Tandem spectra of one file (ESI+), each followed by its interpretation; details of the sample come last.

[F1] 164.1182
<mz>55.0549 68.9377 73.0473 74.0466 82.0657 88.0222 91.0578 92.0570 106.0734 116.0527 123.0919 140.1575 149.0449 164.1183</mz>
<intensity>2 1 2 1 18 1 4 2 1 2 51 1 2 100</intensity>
<assignment>"C4H7+" "" "" "" "C5H8N+" "" "" "" "" "" "C7H11N2+" "" "" "precursor"</assignment>
Identity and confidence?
Composition C9H14N3+; not identified further. A better scan would help confirm this. Retention time: 0.3 min.

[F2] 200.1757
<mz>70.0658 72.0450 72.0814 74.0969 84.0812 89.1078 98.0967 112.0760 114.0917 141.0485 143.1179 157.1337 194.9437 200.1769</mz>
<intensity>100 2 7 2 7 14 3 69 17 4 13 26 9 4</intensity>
<assignment>"C4H8N+" "" "C4H10N+" "" "C5H10N+" "C4H13N2+" "" "C6H10NO+" "C6H12NO+" "" "C7H15N2O+" "C8H17N2O+" "" "precursor"</assignment>
What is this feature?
C10H22N3O+; most likely C10H21N3O as [M+H]+. No structure assigned. Retention time: 0.9 min.

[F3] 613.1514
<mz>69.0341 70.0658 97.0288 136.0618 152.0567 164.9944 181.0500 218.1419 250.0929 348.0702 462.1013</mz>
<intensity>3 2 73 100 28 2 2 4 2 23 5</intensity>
<assignment>"" "" "C5H5O2+" "C5H6N5+" "" "" "" "" "" "" ""</assignment>
Annotation?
C20H26N10O11P+; most likely C20H25N10O11P as [M+H]+. No structure assigned. Retention time: 1.0 min.
Ranked candidates for C20H25N10O11P [M+H]+: Nc1nc2c(ncn2C2OC(CO)C(OP(=O)(O)OCC3OC(n4cnc5c(N)ncnc54)C(O)C3O)C2O)c(=O)[nH]1 (0.14) | Nc1nc2c(ncn2C2OC(CO)C(O)C2OP(=O)(O)OCC2OC(n3cnc4c(N)ncnc43)C(O)C2O)c(=O)[nH]1 (0.10) | Nc1nc2c(ncn2C2OC(COP(=O)(O)OC3C(CO)OC(n4cnc5c(N)ncnc54)C3O)C(O)C2O)c(=O)[nH]1 (0.08) | not listed (0.68)

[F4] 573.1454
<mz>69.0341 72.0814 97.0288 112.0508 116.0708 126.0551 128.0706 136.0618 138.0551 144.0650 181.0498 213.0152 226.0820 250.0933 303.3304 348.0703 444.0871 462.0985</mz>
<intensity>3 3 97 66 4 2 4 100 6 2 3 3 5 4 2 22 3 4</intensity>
<assignment>"" "" "C5H5O2+" "C4H6N3O+" "C5H10NO2+" "" "" "C5H6N5+" "" "" "" "" "" "" "" "" "" ""</assignment>
Identity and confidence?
[M+H]+ of C19H25N8O11P; a weak lead is Nc1ccn(C2OC(CO)C(O)C2OP(=O)(O)OCC2OC(n3cnc4c(N)ncnc43)C(O)C2O)c(=O)n1 or something close to it. Retention time: 1.0 min.
Ranked candidates for C19H25N8O11P [M+H]+: Nc1ccn(C2OC(COP(=O)(O)OC3C(CO)OC(n4cnc5c(N)ncnc54)C3O)C(O)C2O)c(=O)n1 (0.30) | Nc1ccn(C2OC(CO)C(O)C2OP(=O)(O)OCC2OC(n3cnc4c(N)ncnc43)C(O)C2O)c(=O)n1 (0.14) | CpA, Nc1ccn(C2OC(CO)C(OP(=O)(O)OCC3OC(n4cnc5c(N)ncnc54)C(O)C3O)C2O)c(=O)n1 (0.12) | Nc1ccn(C2OC(COP(=O)(O)OC3C(O)C(CO)OC3n3cnc4c(N)ncnc43)C(O)C2O)c(=O)n1 (0.07) | not listed (0.37)

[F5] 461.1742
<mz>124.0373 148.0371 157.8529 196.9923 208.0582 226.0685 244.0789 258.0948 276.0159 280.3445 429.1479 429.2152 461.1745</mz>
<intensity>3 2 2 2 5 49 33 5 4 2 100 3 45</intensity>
<assignment>"" "" "" "" "C8H11NNaO4+" "C8H13NNaO5+" "C8H15NNaO6+" "C9H17NNaO6+" "" "" "C16H26N2NaO10+" "" "precursor"</assignment>
What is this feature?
[M+Na]+ of C17H30N2O11; a weak lead is COC1OC(CO)C(OC2OC(CO)C(O)C(O)C2NC(C)=O)C(O)C1NC(C)=O or something close to it. Retention time: 1.0 min.
Ranked candidates for C17H30N2O11 [M+Na]+: COC1OC(CO)C(OC2OC(CO)C(O)C(O)C2NC(C)=O)C(O)C1NC(C)=O (0.14) | alpha-GalNpAc-(1->3)-GalpNAc-OMe, COC1OC(CO)C(O)C(OC2OC(CO)C(O)C(O)C2NC(C)=O)C1NC(C)=O (0.12) | COC1C(CO)OC(OC2C(CO)OC(O)C(NC(C)=O)C2O)C(NC(C)=O)C1O (0.03) | not listed (0.71)

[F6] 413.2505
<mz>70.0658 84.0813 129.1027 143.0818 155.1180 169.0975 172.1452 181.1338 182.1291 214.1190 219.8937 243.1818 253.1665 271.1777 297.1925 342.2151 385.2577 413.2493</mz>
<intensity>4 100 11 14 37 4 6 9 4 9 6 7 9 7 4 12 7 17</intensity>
<assignment>"C4H8N+" "C5H10N+" "C6H13N2O+" "C6H11N2O2+" "C8H15N2O+" "" "C8H18N3O+" "C10H17N2O+" "C9H16N3O+" "C9H16N3O3+" "" "C11H23N4O2+" "C12H21N4O2+" "C12H23N4O3+" "" "C15H28N5O4+" "C17H33N6O4+" "precursor"</assignment>
What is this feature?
Tentative composition C18H33N6O5+. Retention time: 1.0 min.

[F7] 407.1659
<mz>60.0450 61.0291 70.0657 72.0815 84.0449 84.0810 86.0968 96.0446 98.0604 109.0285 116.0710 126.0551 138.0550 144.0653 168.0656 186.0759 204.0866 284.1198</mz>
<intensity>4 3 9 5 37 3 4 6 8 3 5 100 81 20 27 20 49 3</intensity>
<assignment>"" "" "C4H8N+" "C4H10N+" "C4H6NO+" "" "" "C5H6NO+" "C5H8NO+" "" "C5H10NO2+" "C6H8NO2+" "C7H8NO2+" "C6H10NO3+" "C8H10NO3+" "C8H12NO4+" "C8H14NO5+" ""</assignment>
Annotation?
[M+H-H2O]+ of C16H28N2O11; best candidate, uncertain: NAGOS-2, CC(=O)NC1C(O)OC(CO)C(OC2OC(CO)C(O)C(O)C2NC(C)=O)C1O. Retention time: 1.2 min.
Ranked candidates for C16H28N2O11 [M+H-H2O]+: NAGOS-2, CC(=O)NC1C(O)OC(CO)C(OC2OC(CO)C(O)C(O)C2NC(C)=O)C1O (0.68) | GlcpNAc-(1->3)-GalpNAc, CC(=O)NC1C(OC2C(O)C(CO)OC(O)C2NC(C)=O)OC(CO)C(O)C1O (0.07) | CC(=O)NC1C(O)OC(COC2OC(CO)C(O)C(O)C2NC(C)=O)C(O)C1O (0.03) | not listed (0.22)

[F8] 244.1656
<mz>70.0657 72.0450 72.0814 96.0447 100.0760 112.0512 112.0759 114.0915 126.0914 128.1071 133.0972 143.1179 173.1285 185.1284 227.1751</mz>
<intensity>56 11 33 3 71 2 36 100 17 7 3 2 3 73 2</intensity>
<assignment>"C4H8N+" "C3H6NO+" "C4H10N+" "" "C5H10NO+" "" "C6H10NO+" "C6H12NO+" "C7H12NO+" "C7H14NO+" "" "" "" "C9H17N2O2+" ""</assignment>
What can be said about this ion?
[M+H]+ of C11H21N3O3; best candidate, uncertain: 3-acetamido-N-(4-acetamidobutyl)propanamide, CC(=O)NCCCCNC(=O)CCNC(C)=O. Retention time: 1.2 min.
Ranked candidates for C11H21N3O3 [M+H]+: 3-acetamido-N-(4-acetamidobutyl)propanamide, CC(=O)NCCCCNC(=O)CCNC(C)=O (0.57) | not listed (0.43)

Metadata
Source: Phormidium molle SAG 26.99
Mass spectrometer: Q Exactive HF
Extract: solid-phase extraction of supernatant
Material: culture supernatant (SPE)
Method: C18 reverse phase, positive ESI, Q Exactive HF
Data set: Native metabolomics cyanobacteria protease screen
